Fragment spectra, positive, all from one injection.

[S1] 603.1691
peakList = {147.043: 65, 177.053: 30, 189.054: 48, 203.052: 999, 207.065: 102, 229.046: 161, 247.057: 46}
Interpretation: Peaks explained: 247.057 C11H12NaO5+, 229.046 C11H10NaO4+, 207.065 C11H11O4+, 203.052 C6H12NaO6+, 189.054 C11H9O3+, 147.043 C9H7O2+. [M+Na]+ of C27H32O14; a weak lead is COC(=O)C1=COC(OC2OC(CO)C(O)C(O)C2O)C2C(CO)=CC(OC(=O)C=Cc3ccc(O)c(CO)c3)C12 or something close to it. Confidence 0.52. Retention time: 5.2 min.
Ranked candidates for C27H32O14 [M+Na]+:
  0.15 COC(=O)C1=COC(OC2OC(CO)C(O)C(O)C2O)C2C(CO)=CC(OC(=O)C=Cc3ccc(O)c(OC)c3)C12
  0.03 COC(=O)C1=COC(OC2OC(CO)C(O)C(O)C2O)C2C(CO)=CC(OC(=O)C=Cc3ccc(O)c(CO)c3)C12
  0.82 other

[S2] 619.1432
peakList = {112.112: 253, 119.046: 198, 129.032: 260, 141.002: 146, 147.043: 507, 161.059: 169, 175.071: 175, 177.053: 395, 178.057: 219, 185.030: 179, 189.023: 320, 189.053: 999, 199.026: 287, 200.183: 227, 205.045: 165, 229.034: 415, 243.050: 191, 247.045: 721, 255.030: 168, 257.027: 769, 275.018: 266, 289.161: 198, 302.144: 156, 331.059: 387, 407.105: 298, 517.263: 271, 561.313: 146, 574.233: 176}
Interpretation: Tentative composition C30H28NaO13+. A better scan would help confirm this. Confidence 0.76. Retention time: 5.2 min.

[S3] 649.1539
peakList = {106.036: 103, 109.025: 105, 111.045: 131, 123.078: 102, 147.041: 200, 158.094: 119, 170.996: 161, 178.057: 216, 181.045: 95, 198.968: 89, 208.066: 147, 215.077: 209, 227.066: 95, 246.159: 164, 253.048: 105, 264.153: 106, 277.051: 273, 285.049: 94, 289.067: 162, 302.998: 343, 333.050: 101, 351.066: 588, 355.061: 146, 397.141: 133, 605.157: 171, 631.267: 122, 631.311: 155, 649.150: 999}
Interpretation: Composition C28H34KO15+; not identified further. Another ion of the same compound would help confirm this. Retention time: 5.3 min.

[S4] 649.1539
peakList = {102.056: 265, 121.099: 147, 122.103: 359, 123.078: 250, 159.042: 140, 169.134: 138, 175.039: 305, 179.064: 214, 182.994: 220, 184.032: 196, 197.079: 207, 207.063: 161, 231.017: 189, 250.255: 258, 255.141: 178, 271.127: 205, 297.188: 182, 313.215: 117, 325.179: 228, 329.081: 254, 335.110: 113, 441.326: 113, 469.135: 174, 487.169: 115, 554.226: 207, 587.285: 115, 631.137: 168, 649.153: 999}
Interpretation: Composition C28H34KO15+; not identified further. Another ion of the same compound would help confirm this. Retention time: 5.3 min.

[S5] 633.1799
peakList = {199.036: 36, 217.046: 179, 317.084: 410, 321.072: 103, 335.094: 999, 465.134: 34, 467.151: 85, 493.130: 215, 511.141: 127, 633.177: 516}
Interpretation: Peaks explained: 321.072 C17H14NaO5+, 317.084 C11H18NaO9+, 217.046 C10H10NaO4+. Ion C28H34NaO15+, likely [M+Na]+ of C28H34O15; structure open. Confidence 0.99. Retention time: 5.3 min.
Ranked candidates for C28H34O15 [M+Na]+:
  0.25 O=C(O)C1=COC(OC2OC(COC3OCC(O)C(O)C3O)C(O)C(O)C2O)C2=C(COC(=O)c3ccccc3)CCC12
  0.75 other

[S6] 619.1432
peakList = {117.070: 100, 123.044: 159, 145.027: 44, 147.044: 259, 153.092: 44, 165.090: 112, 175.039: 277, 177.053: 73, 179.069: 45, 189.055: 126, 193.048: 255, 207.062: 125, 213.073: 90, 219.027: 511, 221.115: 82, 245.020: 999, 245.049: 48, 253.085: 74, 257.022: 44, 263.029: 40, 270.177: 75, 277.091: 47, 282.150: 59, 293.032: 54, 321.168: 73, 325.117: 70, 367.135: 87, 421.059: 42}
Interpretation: Tentative composition C30H28NaO13+. A better scan would help confirm this. Confidence 0.69. Retention time: 5.4 min.

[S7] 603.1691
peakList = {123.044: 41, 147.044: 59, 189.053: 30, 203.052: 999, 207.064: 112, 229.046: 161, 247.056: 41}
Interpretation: Fragments: 229.046 C11H10NaO4+, 207.064 C11H11O4+, 203.052 C6H12NaO6+. [M+Na]+ of C27H32O14; a weak lead is COC(=O)C1=COC(OC2OC(CO)C(O)C(O)C2O)C2C(CO)=CC(OC(=O)C=Cc3ccc(O)c(CO)c3)C12 or something close to it. Confidence 0.52. Retention time: 5.4 min.
Ranked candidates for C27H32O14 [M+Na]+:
  0.15 COC(=O)C1=COC(OC2OC(CO)C(O)C(O)C2O)C2C(CO)=CC(OC(=O)C=Cc3ccc(O)c(OC)c3)C12
  0.03 COC(=O)C1=COC(OC2OC(CO)C(O)C(O)C2O)C2C(CO)=CC(OC(=O)C=Cc3ccc(O)c(CO)c3)C12
  0.82 other

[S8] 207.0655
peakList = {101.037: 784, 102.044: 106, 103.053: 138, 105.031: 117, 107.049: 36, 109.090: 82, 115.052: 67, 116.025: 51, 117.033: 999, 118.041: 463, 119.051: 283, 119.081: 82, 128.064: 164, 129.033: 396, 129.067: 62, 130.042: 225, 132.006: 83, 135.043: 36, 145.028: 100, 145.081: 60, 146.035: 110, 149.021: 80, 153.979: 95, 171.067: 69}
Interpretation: Composition C11H11O4+; not identified further. A better scan would help confirm this. Confidence 0.98. Retention time: 5.4 min.
Ranked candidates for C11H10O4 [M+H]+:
  0.11 4-methoxycarbonylcubane-1-carboxylic acid, COC(=O)C12C3C4C1C1C2C3C41C(=O)O
  0.04 2-methoxycarbonylcubane-1-carboxylic acid, COC(=O)C12C3C4C5C3C1(C(=O)O)C5C42
  0.03 3-(4-methoxycarbonylphenyl)prop-2-enoic acid, COC(=O)c1ccc(C=CC(=O)O)cc1
  0.82 other

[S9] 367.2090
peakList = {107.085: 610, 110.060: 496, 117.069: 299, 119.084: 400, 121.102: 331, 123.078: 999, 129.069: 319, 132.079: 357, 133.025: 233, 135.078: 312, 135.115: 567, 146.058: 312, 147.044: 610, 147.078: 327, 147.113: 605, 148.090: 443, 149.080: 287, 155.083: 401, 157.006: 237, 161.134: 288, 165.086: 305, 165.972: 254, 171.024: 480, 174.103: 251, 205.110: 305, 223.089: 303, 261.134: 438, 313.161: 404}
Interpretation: Fragments with one fitting formula: 129.069 C10H9+, 119.084 C9H11+, 117.069 C9H9+, 110.060 C6H8NO+, 107.085 C8H11+. Retention time: 5.5 min.

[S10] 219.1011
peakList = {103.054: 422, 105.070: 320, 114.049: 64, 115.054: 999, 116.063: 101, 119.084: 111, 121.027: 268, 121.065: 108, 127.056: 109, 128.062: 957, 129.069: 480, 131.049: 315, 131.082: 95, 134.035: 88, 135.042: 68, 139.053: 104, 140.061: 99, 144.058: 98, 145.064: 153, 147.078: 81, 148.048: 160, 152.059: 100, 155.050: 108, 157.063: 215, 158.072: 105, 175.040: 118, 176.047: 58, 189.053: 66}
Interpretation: Assigned ions: 129.069 C10H9+, 115.054 C9H7+. Ion C13H15O3+, likely [M+H]+ of C13H14O3; structure open. Confidence 0.78. Retention time: 5.5 min.

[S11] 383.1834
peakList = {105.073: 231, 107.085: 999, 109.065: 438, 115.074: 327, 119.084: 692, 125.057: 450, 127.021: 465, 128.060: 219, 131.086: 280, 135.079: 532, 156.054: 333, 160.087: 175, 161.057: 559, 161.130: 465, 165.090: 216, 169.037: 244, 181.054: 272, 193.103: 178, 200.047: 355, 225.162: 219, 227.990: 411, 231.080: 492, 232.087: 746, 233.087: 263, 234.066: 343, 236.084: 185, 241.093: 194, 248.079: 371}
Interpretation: Main product ions: 161.057 C8H10NaO2+, 135.079 C9H11O+, 125.057 C5H10NaO2+, 115.074 C6H11O2+, 109.065 C7H9O+, 107.085 C8H11+. Ion C21H28NaO5+, likely [M+Na]+ of C21H28O5; structure open. Confidence 0.75. Retention time: 5.5 min.
Ranked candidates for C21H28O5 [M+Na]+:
  0.34 Aldosterone, CC12CCC(=O)C=C1CCC1C2C(O)CC2(C=O)C(C(=O)CO)CCC12
  0.04 Roxibolone, CC12C=C(C(=O)O)C(=O)C=C1CCC1C2C(O)CC2(C)C1CCC2(C)O
  0.03 21-hydroxy-3,20-dioxopregn-4-en-19-oic acid, CC12CCC3C(CCC4=CC(=O)CCC43C(=O)O)C1CCC2C(=O)CO
  0.59 other

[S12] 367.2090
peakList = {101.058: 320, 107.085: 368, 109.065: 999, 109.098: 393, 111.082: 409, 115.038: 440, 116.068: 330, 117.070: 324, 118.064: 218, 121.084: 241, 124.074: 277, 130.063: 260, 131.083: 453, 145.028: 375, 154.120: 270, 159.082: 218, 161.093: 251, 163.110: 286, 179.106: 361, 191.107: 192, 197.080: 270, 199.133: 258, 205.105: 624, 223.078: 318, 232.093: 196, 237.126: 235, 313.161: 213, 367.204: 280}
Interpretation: Fragments with one fitting formula: 117.070 C9H9+, 115.038 C5H7O3+, 109.065 C7H9O+, 107.085 C8H11+. Retention time: 5.5 min.

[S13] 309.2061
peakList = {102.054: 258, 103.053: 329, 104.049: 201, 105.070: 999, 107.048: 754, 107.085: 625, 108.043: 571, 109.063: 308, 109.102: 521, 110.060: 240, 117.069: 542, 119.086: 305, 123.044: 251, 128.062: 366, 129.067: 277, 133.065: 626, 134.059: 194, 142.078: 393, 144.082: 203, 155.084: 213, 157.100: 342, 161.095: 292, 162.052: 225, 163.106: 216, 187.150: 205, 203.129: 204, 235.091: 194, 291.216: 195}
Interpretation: Fragments: 133.065 C9H9O+, 107.085 C8H11+, 105.070 C8H9+. Tentative composition C18H29O4+. Retention time: 5.5 min.

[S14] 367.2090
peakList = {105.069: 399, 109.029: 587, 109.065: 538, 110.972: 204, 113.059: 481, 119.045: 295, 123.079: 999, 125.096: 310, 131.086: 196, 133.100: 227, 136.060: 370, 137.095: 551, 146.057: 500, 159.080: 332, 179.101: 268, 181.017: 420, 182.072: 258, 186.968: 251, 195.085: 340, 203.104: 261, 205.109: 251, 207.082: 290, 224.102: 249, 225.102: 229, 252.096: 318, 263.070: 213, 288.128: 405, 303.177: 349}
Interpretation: Fragments with one fitting formula: 131.086 C10H11+, 125.096 C8H13O+, 109.065 C7H9O+, 109.029 C6H5O2+, 105.069 C8H9+. Retention time: 5.6 min.

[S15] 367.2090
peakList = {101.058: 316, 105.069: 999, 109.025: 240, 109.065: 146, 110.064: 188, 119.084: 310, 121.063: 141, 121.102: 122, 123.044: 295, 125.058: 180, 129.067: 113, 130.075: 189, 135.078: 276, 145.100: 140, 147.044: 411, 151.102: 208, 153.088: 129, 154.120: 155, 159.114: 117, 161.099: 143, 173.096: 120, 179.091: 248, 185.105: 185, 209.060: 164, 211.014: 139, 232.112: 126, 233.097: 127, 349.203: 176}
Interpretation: Fragments with one fitting formula: 145.100 C11H13+, 109.065 C7H9O+, 105.069 C8H9+. Retention time: 5.6 min.

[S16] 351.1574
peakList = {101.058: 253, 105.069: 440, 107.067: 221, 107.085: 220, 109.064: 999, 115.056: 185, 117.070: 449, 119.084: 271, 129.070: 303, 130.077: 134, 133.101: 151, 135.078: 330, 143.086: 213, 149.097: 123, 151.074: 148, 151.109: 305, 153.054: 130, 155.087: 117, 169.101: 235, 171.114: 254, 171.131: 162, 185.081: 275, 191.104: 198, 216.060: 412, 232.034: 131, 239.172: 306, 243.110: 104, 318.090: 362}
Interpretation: Fragment formulas: 117.070 C9H9+, 109.064 C7H9O+. Tentative composition C20H24NaO4+. Confidence 0.58. Retention time: 5.6 min.

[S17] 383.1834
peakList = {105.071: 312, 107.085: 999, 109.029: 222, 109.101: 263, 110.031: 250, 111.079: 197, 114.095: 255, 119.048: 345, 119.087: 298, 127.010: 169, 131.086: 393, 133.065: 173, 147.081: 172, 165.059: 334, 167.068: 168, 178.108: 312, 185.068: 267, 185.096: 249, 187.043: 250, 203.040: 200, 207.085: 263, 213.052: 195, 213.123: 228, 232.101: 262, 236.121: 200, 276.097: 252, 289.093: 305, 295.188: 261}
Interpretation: Fragment formulas: 131.086 C10H11+, 119.048 C8H7O+, 109.101 C8H13+, 107.085 C8H11+. Tentatively Aldosterone, CC12CCC(=O)C=C1CCC1C2C(O)CC2(C=O)C(C(=O)CO)CCC12 (C21H28O5, [M+Na]+). Retention time: 5.7 min.

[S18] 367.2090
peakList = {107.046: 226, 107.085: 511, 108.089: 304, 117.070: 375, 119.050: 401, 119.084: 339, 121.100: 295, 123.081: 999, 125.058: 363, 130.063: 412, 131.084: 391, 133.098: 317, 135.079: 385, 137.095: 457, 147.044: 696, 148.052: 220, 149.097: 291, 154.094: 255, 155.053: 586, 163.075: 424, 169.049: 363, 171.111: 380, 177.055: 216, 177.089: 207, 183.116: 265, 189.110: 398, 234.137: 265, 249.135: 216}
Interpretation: Fragments with one fitting formula: 123.081 C8H11O+, 117.070 C9H9+, 107.085 C8H11+. Retention time: 5.7 min.

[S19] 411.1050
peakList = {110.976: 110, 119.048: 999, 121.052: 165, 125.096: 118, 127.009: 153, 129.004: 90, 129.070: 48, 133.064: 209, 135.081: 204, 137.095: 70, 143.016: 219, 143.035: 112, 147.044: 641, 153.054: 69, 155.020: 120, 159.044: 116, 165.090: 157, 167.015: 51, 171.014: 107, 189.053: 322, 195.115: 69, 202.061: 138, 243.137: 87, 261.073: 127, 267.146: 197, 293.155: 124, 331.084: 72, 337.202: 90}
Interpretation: Tentative composition C20H20NaO8+. A better scan would help confirm this. Retention time: 5.7 min.

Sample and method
Sample origin: Oldenlandia diffusa
Instrument: 6545 Q-TOF LC/MS
Preparation in this study: 50% ethanol extract; LC-Q-TOF (Agilent 6545), positive ion mode, data-dependent acquisition.
Extract: 50% ethanol
Material: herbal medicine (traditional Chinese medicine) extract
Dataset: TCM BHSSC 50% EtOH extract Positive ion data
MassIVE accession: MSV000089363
